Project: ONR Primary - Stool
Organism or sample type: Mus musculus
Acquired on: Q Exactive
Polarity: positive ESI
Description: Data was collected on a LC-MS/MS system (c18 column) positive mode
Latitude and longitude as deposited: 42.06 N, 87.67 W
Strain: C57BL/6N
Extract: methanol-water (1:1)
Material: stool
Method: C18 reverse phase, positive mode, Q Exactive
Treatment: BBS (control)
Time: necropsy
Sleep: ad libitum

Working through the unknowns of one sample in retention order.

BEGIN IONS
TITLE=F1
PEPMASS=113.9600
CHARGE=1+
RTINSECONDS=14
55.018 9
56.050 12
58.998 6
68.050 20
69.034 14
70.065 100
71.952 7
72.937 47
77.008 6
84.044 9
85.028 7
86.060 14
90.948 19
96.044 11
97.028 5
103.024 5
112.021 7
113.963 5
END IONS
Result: Reads as inorganic or metal-containing ion. This scan alone may not settle the call. Confidence 0.76.

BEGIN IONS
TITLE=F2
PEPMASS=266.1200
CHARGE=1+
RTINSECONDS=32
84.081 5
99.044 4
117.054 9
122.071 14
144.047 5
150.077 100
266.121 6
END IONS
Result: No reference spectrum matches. No confident formula. Fragments with one fitting formula: 150.077 C6H8N5+, 84.081 C5H10N+.

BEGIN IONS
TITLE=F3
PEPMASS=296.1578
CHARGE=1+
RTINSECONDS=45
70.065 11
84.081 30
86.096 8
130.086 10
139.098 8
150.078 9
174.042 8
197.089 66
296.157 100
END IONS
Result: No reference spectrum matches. No confident formula. Fragments with one fitting formula: 130.086 C6H12NO2+, 86.096 C5H12N+, 84.081 C5H10N+, 70.065 C4H8N+. Possible markers: 84.081 (lysine or pipecolate immonium), 70.065 (proline immonium).

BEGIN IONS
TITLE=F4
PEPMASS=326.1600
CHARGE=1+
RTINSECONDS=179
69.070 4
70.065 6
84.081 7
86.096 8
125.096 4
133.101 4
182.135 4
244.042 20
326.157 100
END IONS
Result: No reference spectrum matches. No confident formula. Fragments with one fitting formula: 133.101 C10H13+, 125.096 C8H13O+, 86.096 C5H12N+, 84.081 C5H10N+, 70.065 C4H8N+, 69.070 C5H9+. Possible markers: 86.096 (leucine or isoleucine immonium), 84.081 (lysine or pipecolate immonium), 70.065 (proline immonium).

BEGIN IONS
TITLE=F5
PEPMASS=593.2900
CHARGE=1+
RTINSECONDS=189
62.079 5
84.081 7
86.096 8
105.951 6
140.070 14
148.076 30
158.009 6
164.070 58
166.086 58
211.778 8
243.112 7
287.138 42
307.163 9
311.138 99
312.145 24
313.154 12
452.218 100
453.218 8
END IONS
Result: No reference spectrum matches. No confident formula. Fragments with one fitting formula: 86.096 C5H12N+, 84.081 C5H10N+.
